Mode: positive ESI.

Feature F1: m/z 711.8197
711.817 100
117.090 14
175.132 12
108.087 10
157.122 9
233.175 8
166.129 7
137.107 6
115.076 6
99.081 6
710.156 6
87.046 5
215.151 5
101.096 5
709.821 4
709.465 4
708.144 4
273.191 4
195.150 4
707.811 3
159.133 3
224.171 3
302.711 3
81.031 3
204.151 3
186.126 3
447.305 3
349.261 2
Low-mass fragments fit 157.122 C9H17O2+, 137.107 C8H13N2+, 101.096 C6H13O+. No formula scored well. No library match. RT 9.3 min.

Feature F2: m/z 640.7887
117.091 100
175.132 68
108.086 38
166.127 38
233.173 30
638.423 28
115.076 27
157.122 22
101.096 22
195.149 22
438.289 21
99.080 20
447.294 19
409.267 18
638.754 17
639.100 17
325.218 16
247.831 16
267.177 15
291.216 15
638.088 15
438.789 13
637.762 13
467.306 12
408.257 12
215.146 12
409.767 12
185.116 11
Low-mass fragments fit 157.122 C9H17O2+, 117.091 C6H13O2+, 115.076 C6H11O2+, 101.096 C6H13O+. No formula scored well. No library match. RT 9.3 min.

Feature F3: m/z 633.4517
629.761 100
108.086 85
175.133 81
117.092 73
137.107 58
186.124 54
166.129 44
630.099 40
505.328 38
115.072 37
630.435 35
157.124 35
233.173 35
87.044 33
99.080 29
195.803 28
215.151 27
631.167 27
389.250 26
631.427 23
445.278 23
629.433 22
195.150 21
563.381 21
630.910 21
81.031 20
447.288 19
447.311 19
Low-mass fragments fit 137.107 C8H13N2+, 99.080 C6H11O+, 87.044 C4H7O2+. No formula scored well. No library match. RT 9.3 min.

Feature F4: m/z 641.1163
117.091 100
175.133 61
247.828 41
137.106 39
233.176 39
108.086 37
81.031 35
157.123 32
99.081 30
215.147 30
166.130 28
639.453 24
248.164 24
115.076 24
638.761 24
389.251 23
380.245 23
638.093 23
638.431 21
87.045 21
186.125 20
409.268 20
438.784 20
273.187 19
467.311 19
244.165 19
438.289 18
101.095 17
Low-mass fragments fit 157.123 C9H17O2+, 117.091 C6H13O2+, 115.076 C6H11O2+. No formula scored well. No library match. RT 9.3 min.

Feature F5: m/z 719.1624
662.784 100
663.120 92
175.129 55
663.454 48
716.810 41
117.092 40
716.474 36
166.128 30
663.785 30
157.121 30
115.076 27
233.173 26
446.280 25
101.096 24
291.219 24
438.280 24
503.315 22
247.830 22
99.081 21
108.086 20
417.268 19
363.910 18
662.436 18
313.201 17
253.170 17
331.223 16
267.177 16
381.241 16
Best ion formula, uncertain: C36H31O16+. A better scan would help confirm this. Some main peaks are unassigned, so the spectrum may be mixed. RT 9.3 min.

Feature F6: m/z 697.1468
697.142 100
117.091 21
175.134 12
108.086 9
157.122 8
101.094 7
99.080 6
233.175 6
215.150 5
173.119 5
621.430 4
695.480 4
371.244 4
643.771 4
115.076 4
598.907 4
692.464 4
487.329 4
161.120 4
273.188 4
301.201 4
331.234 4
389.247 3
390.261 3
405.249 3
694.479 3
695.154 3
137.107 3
Low-mass fragments fit 137.107 C8H13N2+, 117.091 C6H13O2+, 115.076 C6H11O2+. No formula scored well. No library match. RT 9.3 min.

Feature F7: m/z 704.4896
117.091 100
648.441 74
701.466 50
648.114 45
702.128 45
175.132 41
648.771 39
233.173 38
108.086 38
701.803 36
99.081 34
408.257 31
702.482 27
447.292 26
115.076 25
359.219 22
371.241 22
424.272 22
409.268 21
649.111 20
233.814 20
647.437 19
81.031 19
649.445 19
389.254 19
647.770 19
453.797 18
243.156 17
Low-mass fragments fit 117.091 C6H13O2+, 99.081 C6H11O+. No formula scored well. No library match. RT 9.3 min.

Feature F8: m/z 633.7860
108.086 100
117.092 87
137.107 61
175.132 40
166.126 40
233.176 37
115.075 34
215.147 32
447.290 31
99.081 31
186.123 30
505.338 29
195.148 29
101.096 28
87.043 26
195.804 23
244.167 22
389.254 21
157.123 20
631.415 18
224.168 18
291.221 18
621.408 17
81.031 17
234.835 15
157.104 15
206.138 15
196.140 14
Low-mass fragments fit 157.123 C9H17O2+, 137.107 C8H13N2+, 99.081 C6H11O+, 87.043 C4H7O2+. No formula scored well. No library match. RT 9.3 min.

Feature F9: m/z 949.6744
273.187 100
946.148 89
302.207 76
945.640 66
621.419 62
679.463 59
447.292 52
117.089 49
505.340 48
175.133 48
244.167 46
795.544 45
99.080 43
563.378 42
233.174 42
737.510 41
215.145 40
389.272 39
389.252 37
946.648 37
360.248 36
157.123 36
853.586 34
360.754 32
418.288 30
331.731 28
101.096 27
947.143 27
Low-mass fragments fit 101.096 C6H13O+, 99.080 C6H11O+. No formula scored well. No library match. RT 9.3 min.

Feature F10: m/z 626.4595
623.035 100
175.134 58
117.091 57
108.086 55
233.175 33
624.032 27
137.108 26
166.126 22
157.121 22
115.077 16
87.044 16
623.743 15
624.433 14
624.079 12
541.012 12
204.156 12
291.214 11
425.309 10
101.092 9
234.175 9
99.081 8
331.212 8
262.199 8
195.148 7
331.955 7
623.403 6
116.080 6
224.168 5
Low-mass fragments fit 117.091 C6H13O2+, 87.044 C4H7O2+. No formula scored well. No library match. RT 9.4 min.

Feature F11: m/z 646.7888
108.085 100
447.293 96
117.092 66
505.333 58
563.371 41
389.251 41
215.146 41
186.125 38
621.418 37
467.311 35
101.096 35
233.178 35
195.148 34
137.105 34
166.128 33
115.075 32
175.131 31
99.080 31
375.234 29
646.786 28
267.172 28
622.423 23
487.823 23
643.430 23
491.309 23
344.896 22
Low-mass fragments fit 115.075 C6H11O2+, 101.096 C6H13O+, 99.080 C6H11O+. No formula scored well. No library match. RT 9.4 min.

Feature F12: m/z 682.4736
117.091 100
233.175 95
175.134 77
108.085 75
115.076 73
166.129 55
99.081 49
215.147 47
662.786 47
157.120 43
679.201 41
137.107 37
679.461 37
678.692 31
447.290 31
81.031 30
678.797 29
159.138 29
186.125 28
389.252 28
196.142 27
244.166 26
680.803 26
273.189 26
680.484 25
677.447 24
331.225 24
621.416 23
Low-mass fragments fit 159.138 C9H19O2+, 137.107 C8H13N2+, 117.091 C6H13O2+, 115.076 C6H11O2+, 99.081 C6H11O+. No formula scored well. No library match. RT 9.4 min.

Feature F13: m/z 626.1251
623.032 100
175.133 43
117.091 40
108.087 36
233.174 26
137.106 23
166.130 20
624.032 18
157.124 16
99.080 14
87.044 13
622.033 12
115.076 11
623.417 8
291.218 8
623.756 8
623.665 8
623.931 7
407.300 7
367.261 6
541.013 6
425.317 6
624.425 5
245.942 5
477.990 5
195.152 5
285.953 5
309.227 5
Low-mass fragments fit 117.091 C6H13O2+, 99.080 C6H11O+, 87.044 C4H7O2+. No formula scored well. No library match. RT 9.4 min.

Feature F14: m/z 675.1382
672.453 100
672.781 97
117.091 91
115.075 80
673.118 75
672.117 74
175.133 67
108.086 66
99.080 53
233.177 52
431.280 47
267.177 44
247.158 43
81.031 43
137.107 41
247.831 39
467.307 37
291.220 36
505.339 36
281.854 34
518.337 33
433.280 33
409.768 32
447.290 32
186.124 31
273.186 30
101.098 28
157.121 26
Low-mass fragments fit 137.107 C8H13N2+, 117.091 C6H13O2+, 115.075 C6H11O2+. No formula scored well. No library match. RT 9.4 min.

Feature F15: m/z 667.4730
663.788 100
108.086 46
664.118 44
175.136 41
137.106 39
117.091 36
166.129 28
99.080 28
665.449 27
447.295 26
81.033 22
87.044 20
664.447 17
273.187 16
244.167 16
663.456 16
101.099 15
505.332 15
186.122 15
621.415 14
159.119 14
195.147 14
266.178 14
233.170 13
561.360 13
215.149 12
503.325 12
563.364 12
Low-mass fragments fit 117.091 C6H13O2+, 87.044 C4H7O2+. No formula scored well. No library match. RT 9.4 min.

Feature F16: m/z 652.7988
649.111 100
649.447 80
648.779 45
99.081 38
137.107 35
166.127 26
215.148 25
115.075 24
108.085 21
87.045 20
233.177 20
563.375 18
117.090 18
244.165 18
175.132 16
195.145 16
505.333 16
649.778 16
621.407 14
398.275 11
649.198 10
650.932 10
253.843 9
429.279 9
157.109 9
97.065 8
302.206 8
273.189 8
Low-mass fragments fit 137.107 C8H13N2+, 99.081 C6H11O+, 97.065 C6H9O+. No formula scored well. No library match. RT 9.5 min.

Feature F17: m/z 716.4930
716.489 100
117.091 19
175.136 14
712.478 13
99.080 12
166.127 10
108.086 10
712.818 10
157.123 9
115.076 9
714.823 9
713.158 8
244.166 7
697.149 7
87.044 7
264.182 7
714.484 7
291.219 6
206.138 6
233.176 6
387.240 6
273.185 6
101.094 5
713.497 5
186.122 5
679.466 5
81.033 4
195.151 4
Low-mass fragments fit 157.123 C9H17O2+, 117.091 C6H13O2+, 115.076 C6H11O2+, 87.044 C4H7O2+. No formula scored well. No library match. RT 9.5 min.

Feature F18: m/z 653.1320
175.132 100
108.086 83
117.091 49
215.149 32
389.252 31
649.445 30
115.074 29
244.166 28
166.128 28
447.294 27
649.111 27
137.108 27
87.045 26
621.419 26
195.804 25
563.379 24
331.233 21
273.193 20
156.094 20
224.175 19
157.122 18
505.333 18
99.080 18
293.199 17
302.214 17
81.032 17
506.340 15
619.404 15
Low-mass fragments fit 117.091 C6H13O2+, 87.045 C4H7O2+. No formula scored well. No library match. RT 9.5 min.

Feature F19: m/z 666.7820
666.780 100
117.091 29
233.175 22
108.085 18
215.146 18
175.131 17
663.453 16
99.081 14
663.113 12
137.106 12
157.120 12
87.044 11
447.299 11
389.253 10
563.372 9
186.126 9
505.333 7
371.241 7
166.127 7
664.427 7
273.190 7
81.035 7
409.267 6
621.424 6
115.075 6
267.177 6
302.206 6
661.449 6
Low-mass fragments fit 117.091 C6H13O2+, 115.075 C6H11O2+, 99.081 C6H11O+, 87.044 C4H7O2+. No formula scored well. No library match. RT 9.5 min.
